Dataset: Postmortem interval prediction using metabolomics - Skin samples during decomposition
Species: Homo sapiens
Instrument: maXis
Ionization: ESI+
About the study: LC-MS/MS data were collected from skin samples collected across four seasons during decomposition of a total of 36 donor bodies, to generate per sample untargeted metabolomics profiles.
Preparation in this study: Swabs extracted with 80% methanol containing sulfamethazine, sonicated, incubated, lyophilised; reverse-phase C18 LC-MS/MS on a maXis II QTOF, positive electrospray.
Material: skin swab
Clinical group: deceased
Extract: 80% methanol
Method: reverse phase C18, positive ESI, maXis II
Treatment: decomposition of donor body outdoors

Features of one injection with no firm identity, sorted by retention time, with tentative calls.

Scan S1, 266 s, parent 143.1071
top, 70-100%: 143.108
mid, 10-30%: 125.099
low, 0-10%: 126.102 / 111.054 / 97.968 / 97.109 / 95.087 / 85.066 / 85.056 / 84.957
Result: Ion formula C8H15O2+; adduct and structure open. A better scan would help confirm this.

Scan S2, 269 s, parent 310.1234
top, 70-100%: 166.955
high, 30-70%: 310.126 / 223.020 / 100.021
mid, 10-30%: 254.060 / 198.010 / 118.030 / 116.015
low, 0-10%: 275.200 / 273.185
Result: Likely formula C12H24NO4PS ([M+H]+, ion C12H25NO4PS+). A better scan would help confirm this.

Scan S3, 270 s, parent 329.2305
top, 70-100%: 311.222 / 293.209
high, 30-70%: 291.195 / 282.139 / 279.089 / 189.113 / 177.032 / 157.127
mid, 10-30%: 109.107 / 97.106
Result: Ion formula C18H33O5+; adduct and structure open. A better scan would help confirm this. Much of the strong signal is not assigned to this ion.

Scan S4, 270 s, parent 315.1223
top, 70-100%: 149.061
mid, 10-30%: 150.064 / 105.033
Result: Likely Diethylene glycol dibenzoate, O=C(OCCOCCOC(=O)c1ccccc1)c1ccccc1 (C18H18O5, [M+H]+). A better scan would help confirm this.
Candidates for C18H18O5 [M+H]+, with the chance of each: Diethylene glycol dibenzoate, O=C(OCCOCCOC(=O)c1ccccc1)c1ccccc1, p=0.87; none of these, p=0.13

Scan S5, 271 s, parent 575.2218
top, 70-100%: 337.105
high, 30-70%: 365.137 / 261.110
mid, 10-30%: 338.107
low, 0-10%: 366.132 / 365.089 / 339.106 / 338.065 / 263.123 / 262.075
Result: Peaks explained: 365.089 C17H17O9+, 263.123 C13H20NaO4+. Best ion formula, uncertain: C31H36NaO9+.

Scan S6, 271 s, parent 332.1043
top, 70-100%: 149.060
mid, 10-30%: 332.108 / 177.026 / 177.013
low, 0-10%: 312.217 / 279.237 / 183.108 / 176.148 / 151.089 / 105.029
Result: Best ion formula, uncertain: C12H24NNaO4PS+. Another ion of the same compound would help confirm this.

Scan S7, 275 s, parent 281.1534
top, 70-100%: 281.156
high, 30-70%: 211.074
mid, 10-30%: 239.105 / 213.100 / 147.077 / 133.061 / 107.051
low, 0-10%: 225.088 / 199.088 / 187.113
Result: Peaks explained: 239.105 C16H15O2+, 211.074 C14H11O2+, 187.113 C13H15O+, 107.051 C7H7O+. Best ion formula, uncertain: C19H21O2+.
Candidates for C19H20O2 [M+H]+, with the chance of each: 4-O-Methylhonokiol, C=CCc1ccc(O)c(-c2ccc(OC)c(CC=C)c2)c1, p=0.23; none of these, p=0.77

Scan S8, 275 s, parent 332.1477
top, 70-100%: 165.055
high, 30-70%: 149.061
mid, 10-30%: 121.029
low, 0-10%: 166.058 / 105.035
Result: Best ion formula, uncertain: C18H22NO5+. A better scan would help confirm this.

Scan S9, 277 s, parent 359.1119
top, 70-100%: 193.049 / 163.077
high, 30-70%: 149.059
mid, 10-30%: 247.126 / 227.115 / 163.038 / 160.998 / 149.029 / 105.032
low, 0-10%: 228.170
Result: Fragments: 193.049 C10H9O4+, 163.077 C10H11O2+. Best ion formula, uncertain: C19H19O7+.
Candidates for C19H18O7 [M+H]+, with the chance of each: O=C(OCCO)c1ccc(C(=O)OCCOC(=O)c2ccccc2)cc1, p=0.13; CCOC(=O)c1ccc(OC(=O)c2cc(OC)c3c(c2)OCCO3)cc1, p=0.03; none of these, p=0.84

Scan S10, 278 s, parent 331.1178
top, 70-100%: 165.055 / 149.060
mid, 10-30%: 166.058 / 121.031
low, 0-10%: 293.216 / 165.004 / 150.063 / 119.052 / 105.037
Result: Likely formula C18H18O6 ([M+H]+, ion C18H19O6+). A better scan would help confirm this.

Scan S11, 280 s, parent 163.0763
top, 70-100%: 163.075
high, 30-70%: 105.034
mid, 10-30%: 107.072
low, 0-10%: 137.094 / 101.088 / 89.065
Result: Ion formula C10H11O2+; adduct and structure open. A better scan would help confirm this.

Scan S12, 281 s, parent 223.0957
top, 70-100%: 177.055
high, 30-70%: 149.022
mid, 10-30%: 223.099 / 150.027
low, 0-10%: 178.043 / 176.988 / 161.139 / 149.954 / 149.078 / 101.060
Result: Tentatively Diethyl phthalate, CCOC(=O)c1ccccc1C(=O)OCC (C12H14O4, [M+H]+). A better scan would help confirm this.
Candidates for C12H14O4 [M+H]+, with the chance of each: Diethyl phthalate, CCOC(=O)c1ccccc1C(=O)OCC, p=0.69; 2,2-diethoxy-1-benzofuran-3-one, CCOC1(OCC)Oc2ccccc2C1=O, p=0.05; none of these, p=0.26

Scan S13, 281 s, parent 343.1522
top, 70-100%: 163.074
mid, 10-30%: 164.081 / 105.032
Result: Tentatively Di(propylene glycol) dibenzoate, CC(COCC(C)OC(=O)c1ccccc1)OC(=O)c1ccccc1 (C20H22O5, [M+H]+). A better scan would help confirm this.
Candidates for C20H22O5 [M+H]+, with the chance of each: Di(propylene glycol) dibenzoate, CC(COCC(C)OC(=O)c1ccccc1)OC(=O)c1ccccc1, p=0.50; 2-(2-benzoyloxypropoxy)propyl benzoate, CC(COC(=O)c1ccccc1)OCC(C)OC(=O)c1ccccc1, p=0.04; 3-(2-benzoyloxypropoxy)propyl benzoate, CC(COCCCOC(=O)c1ccccc1)OC(=O)c1ccccc1, p=0.03; none of these, p=0.43

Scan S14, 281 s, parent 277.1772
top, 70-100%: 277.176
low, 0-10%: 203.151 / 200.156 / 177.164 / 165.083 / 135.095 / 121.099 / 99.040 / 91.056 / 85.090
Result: Best ion formula, uncertain: C15H26NaO3+. A better scan would help confirm this.

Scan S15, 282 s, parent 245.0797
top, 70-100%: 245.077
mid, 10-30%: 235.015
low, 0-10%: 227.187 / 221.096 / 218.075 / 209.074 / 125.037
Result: Best ion formula, uncertain: C12H14NaO4+. Another ion of the same compound would help confirm this.

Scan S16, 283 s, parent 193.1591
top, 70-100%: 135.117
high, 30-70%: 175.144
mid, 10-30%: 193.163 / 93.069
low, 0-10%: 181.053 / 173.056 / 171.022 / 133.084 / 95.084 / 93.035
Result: Likely formula C13H20O ([M+H]+, ion C13H21O+). A better scan would help confirm this.
Candidates for C13H20O [M+H]+, with the chance of each: CC(=O)CCC1=C(C)C=CCC1(C)C, p=0.19; none of these, p=0.81

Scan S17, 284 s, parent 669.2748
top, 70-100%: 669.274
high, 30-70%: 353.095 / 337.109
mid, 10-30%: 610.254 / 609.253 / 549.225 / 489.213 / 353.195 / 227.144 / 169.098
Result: Neutral losses: C2H4O2 to 609.253, C6H12O6 to 489.213.

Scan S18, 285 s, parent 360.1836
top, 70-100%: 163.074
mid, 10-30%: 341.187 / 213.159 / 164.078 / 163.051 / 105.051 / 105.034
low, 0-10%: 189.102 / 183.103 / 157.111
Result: Best ion formula, uncertain: C20H26NO5+. A better scan would help confirm this.

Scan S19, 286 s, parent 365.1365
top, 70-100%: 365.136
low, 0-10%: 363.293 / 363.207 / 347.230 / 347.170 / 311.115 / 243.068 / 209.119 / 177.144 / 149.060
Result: Ion formula C20H22NaO5+; adduct and structure open. Another ion of the same compound would help confirm this.

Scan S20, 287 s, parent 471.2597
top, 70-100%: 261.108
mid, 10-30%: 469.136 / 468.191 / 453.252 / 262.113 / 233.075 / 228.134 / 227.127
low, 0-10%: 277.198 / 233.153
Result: Candidate ion formulas, none certain: C25H35N4O5+ (score 0.14, explains 83%). Neutral losses: H2O to 453.252.

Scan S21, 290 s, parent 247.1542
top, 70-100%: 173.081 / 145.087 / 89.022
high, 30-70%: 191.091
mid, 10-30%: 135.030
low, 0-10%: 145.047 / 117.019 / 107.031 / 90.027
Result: Fragments: 173.081 C8H13O4+, 89.022 C3H5O3+. Likely dibutyl (s)-malate, CCCCOC(=O)CC(O)C(=O)OCCCC (C12H22O5, [M+H]+).
Candidates for C12H22O5 [M+H]+, with the chance of each: dibutyl (s)-malate, CCCCOC(=O)CC(O)C(=O)OCCCC, p=0.73; none of these, p=0.27

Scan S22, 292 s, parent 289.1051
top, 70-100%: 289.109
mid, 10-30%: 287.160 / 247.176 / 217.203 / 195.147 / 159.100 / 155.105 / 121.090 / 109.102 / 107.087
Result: Small ions: 109.102 C8H13+, 107.087 C8H11+.

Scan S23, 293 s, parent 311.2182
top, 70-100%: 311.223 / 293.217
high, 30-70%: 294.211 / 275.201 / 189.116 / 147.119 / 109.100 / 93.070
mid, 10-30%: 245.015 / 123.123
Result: Best ion formula, uncertain: C18H31O4+. A better scan would help confirm this. Much of the strong signal is not assigned to this ion.

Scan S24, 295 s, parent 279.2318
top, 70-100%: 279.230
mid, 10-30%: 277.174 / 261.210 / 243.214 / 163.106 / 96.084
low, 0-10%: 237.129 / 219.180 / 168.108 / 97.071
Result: Ion formula C18H31O2+; adduct and structure open. A better scan would help confirm this.

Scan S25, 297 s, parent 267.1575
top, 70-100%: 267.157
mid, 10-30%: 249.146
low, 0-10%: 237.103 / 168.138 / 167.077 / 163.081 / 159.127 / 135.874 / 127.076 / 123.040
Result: Best ion formula, uncertain: C15H23O4+. A better scan would help confirm this.

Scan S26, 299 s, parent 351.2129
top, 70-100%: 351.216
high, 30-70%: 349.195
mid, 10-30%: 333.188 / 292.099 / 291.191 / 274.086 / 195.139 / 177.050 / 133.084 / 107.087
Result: Best ion formula, uncertain: C20H31O5+. A better scan would help confirm this.

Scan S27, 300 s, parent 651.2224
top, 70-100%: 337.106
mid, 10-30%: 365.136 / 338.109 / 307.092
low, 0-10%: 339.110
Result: Best ion formula, uncertain: C36H36NaO10+.

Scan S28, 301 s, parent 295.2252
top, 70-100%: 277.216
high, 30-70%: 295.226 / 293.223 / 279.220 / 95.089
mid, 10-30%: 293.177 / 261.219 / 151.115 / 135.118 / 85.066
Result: Ion formula C18H31O3+; adduct and structure open.

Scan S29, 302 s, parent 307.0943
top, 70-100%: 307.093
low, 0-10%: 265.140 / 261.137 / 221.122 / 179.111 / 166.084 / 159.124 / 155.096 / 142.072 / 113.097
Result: Best ion formula, uncertain: C17H16NaO4+. Another ion of the same compound would help confirm this.

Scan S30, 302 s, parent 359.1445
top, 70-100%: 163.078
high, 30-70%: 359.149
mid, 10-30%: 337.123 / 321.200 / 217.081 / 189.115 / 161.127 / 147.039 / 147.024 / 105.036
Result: Best ion formula, uncertain: C20H23O6+. A better scan would help confirm this. Much of the strong signal is not assigned to this ion.
